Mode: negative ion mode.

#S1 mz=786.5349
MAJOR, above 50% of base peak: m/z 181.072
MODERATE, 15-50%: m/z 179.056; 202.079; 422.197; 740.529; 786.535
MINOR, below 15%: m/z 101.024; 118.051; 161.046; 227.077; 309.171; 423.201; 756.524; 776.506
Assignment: Ion formula probably C38H72N7O10-. A better scan would help confirm this. Confidence 0.82.
Peak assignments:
786.535 precursor
756.524 C37H70N7O9- (loss of CH2O)
740.529 C37H70N7O8- (loss of CH2O2)
422.197 C25H28NO5-
309.171 C17H25O5-
227.077 C7H15O8-
181.072 C6H13O6-
179.056 C6H11O6-
161.046 C6H9O5-
118.051 C4H8NO3-
101.024 C4H5O3-

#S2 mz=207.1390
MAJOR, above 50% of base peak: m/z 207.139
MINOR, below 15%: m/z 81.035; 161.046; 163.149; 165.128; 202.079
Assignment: Tentatively 5-Heptylresorcinol, CCCCCCCc1cc(O)cc(O)c1 (C13H20O2, [M-H]-). Confidence 0.51.
Chance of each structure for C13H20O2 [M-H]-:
0.51 5-Heptylresorcinol, CCCCCCCc1cc(O)cc(O)c1
0.05 5-(5-methylhexyl)benzene-1,3-diol, CC(C)CCCCc1cc(O)cc(O)c1
0.44 none of these
Peak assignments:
207.139 precursor
165.128 C11H17O- (loss of C2H2O)
163.149 C12H19- (loss of CO2)
81.035 C5H5O-

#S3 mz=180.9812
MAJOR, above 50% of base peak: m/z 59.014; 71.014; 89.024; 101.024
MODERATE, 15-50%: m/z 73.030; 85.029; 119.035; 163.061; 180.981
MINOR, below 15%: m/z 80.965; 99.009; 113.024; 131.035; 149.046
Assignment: Ion C4H5O6S-, likely [M-H]- of C4H6O6S; structure open. Confidence 0.86.
Chance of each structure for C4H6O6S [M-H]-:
0.18 4-oxo-4-sulfobutanoic acid, O=C(O)CCC(=O)S(=O)(=O)O
0.04 2-oxo-4-sulfobutanoic acid, O=C(O)C(=O)CCS(=O)(=O)O (in silico)
0.78 none of these
Peak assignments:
180.981 precursor
101.024 C4H5O3- (loss of SO3)
99.009 C4H3O3- (loss of H2O3S)
89.024 C3H5O3- (loss of CO3S)
85.029 C4H5O2- (loss of O4S)
80.965 HO3S-
73.030 C3H5O2-
71.014 C3H3O2-
59.014 C2H3O2-

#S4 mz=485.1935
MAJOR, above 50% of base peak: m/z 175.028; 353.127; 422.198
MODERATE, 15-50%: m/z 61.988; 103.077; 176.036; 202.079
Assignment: Small ions: 103.077 C5H11O2-. Formula candidates: C25H29N2O8- 0.37.

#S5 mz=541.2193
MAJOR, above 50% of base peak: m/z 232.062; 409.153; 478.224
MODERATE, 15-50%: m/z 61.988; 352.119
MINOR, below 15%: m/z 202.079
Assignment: Formula candidates: C28H33N2O9- 0.72. Assuming C28H33N2O9-: main product ions: 352.119 C20H18NO5-, 232.062 C12H10NO4-.

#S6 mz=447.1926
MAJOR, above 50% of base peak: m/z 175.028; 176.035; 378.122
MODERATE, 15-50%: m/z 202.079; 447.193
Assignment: Ion formula probably C26H27N2O5-. Confidence 0.83.
Peak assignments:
447.193 precursor
378.122 C21H18N2O5-•
176.035 C9H6NO3-
175.028 C9H5NO3-•

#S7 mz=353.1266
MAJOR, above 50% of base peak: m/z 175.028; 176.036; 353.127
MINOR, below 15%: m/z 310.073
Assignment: Formula candidates: C17H22ClN2O4- 0.10.

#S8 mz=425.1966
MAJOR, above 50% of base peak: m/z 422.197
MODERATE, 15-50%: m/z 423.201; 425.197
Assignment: Composition C25H29O6-; not identified further. A better scan would help confirm this. Some main peaks are unassigned, so the spectrum may be mixed.

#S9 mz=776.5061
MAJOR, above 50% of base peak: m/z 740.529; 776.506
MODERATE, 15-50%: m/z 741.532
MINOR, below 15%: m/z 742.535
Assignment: Tentatively Aspercryptin A2, CCCCCCCCCCC(CO)NC(=O)C(CC(N)=O)NC(=O)C(CCCCCC)NC(=O)C(NC(=O)C(NC(=O)C(C)N)C(C)O)C(C)CC or a related isomer (C37H71N7O8, [M+Cl]-). This ion alone may not settle the call. Confidence 0.61.
Peak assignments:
776.506 precursor
740.529 C37H70N7O8- (loss of HCl)

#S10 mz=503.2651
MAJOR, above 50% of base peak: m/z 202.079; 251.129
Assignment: Ion formula probably C28H39O8-. Confidence 0.78.
Peak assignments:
251.129 C14H19O4-

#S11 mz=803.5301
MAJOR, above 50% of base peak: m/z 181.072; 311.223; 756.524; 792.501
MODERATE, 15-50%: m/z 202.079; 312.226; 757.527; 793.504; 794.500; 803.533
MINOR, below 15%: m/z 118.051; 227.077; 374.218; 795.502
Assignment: Ion formula probably C38H72N7O11-. What was isolated is the M+1 isotope of that ion. Confidence 0.70.

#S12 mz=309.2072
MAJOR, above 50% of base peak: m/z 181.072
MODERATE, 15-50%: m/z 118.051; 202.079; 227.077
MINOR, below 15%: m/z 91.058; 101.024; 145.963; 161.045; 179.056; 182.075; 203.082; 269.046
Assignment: Ion formula probably C18H29O4-. Some main peaks are unassigned, so the spectrum may be mixed.

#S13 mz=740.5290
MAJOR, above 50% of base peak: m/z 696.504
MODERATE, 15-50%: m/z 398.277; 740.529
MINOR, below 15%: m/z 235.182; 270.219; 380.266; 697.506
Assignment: Tentatively Aspercryptin A2, CCCCCCCCCCC(CO)NC(=O)C(CC(N)=O)NC(=O)C(CCCCCC)NC(=O)C(NC(=O)C(NC(=O)C(C)N)C(C)O)C(C)CC or a related isomer (C37H71N7O8, [M-H]-). Confidence 0.68.
Chance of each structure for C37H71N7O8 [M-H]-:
0.68 Aspercryptin A2, CCCCCCCCCCC(CO)NC(=O)C(CC(N)=O)NC(=O)C(CCCCCC)NC(=O)C(NC(=O)C(NC(=O)C(C)N)C(C)O)C(C)CC
0.32 none of these
Peak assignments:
740.529 precursor
696.504 C35H66N7O7- (loss of C2H4O)
398.277 C19H36N5O4-
270.219 C14H28N3O2-
235.182 C14H23N2O-

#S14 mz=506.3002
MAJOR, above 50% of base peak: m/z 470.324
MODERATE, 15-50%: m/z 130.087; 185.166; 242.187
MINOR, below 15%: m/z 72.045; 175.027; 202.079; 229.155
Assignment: Ion formula probably C24H45ClN3O6-. Confidence 0.68.
Peak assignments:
470.324 C24H44N3O6- (loss of HCl)
242.187 C12H24N3O2-
229.155 C11H21N2O3-
185.166 C10H21N2O-
175.027 C6H8ClN2O2-
130.087 C6H12NO2-
72.045 C3H6NO-

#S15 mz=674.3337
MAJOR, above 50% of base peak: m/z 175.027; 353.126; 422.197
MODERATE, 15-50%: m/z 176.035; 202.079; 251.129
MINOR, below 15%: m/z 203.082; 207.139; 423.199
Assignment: Formula candidates: C39H48NO9- 0.82. The first would be C39H49NO9 as [M-H]-. Assuming C39H48NO9-: fragment formulas: 422.197 C25H28NO5-, 251.129 C14H19O4-, 207.139 C13H19O2-, 176.035 C9H6NO3-.

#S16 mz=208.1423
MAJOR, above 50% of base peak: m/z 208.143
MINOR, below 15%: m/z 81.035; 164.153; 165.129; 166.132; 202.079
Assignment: Composition C13H19O2-; not identified further. What was isolated is the M+1 isotope of that ion.

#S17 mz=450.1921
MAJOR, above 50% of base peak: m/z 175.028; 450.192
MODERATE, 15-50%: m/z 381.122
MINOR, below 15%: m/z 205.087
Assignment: Ion formula probably C26H28NO6-. Confidence 0.68.
Peak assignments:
450.192 precursor
381.122 C21H19NO6-•
205.087 C12H13O3-
175.028 C9H5NO3-•

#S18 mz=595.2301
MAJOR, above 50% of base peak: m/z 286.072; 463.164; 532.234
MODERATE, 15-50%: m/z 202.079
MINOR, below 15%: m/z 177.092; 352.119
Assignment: Formula candidates: C31H35N2O10- 0.56. The first would be C31H36N2O10 as [M-H]-. Assuming C31H35N2O10-: peaks explained: 352.119 C20H18NO5-, 286.072 C15H12NO5-, 177.092 C11H13O2-.

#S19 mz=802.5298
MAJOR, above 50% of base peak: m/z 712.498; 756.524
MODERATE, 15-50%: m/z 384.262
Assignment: Composition C38H72N7O11-; not identified further. This ion alone may not settle the call. Confidence 0.93.
Peak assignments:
756.524 C37H70N7O9- (loss of CH2O2)
712.498 C35H66N7O8- (loss of C3H6O3)
384.262 C18H34N5O4-

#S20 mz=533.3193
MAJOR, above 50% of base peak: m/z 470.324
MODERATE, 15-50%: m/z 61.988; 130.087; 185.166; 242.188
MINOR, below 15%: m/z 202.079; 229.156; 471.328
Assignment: Formula candidates: C24H45N4O9- 0.66. Assuming C24H45N4O9-: main product ions: 242.188 C12H24N3O2-, 229.156 C11H21N2O3-, 185.166 C10H21N2O-, 130.087 C6H12NO2-.

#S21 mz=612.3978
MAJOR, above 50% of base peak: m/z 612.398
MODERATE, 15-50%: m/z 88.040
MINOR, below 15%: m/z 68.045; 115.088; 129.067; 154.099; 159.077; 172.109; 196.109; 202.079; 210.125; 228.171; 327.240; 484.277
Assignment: Ion C30H54N5O8-, likely [M-H]- of C30H55N5O8; structure open. Confidence 0.77.
Peak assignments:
612.398 precursor
484.277 C22H38N5O7-
327.240 C16H31N4O3-
228.171 C11H22N3O2-
210.125 C10H16N3O2-
196.109 C9H14N3O2-
172.109 C7H14N3O2-
159.077 C6H11N2O3-
154.099 C7H12N3O-
129.067 C5H9N2O2-
115.088 C5H11N2O-
88.040 C3H6NO2-

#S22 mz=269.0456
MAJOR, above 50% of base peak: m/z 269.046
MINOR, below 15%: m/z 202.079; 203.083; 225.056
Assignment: Composition C15H9O5-; not identified further.

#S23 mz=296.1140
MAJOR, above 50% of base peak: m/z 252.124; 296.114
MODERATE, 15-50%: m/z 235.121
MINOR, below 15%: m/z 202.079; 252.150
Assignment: Ion C14H18NO6-, likely [M-H]- of C14H19NO6; structure open. Confidence 0.85.
Peak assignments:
296.114 precursor
252.124 C13H18NO4- (loss of CO2)
235.121 C13H17NO3-•

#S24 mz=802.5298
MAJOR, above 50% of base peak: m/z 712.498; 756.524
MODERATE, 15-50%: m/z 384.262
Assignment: Composition C38H72N7O11-; not identified further. This ion alone may not settle the call. Confidence 0.93.
Peak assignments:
756.524 C37H70N7O9- (loss of CH2O2)
712.498 C35H66N7O8- (loss of C3H6O3)
384.262 C18H34N5O4-

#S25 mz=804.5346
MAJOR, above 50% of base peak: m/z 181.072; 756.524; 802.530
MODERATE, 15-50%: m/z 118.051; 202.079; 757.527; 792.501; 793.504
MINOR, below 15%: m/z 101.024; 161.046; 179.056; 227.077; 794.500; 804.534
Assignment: Small ions: 161.046 C6H9O5-, 118.051 C4H8NO3-, 101.024 C4H5O3-.

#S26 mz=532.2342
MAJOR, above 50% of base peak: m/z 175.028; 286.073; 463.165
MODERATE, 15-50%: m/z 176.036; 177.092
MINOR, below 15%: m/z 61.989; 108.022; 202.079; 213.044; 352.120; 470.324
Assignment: Ion formula probably C31H34NO7-. Confidence 0.76.
Peak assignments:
463.165 C26H25NO7-•
352.120 C20H18NO5-
286.073 C15H12NO5-
177.092 C11H13O2-
176.036 C9H6NO3-
175.028 C9H5NO3-•

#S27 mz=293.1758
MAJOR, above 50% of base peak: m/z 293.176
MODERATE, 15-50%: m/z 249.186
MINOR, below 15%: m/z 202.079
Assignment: Ion C17H25O4-, likely [M-H]- of C17H26O4; structure open. A better scan would help confirm this. Confidence 0.78.
Peak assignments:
293.176 precursor
249.186 C16H25O2- (loss of CO2)

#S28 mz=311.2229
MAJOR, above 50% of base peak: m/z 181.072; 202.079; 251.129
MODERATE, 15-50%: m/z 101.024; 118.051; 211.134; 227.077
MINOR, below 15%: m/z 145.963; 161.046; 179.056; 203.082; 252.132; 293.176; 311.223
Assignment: Composition C18H31O4-; not identified further. A better scan would help confirm this. Some main peaks are unassigned, so the spectrum may be mixed.

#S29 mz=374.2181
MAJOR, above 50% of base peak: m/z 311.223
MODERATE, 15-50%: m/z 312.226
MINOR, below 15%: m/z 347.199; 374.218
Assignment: Formula candidates: C18H32NO7- 0.53.
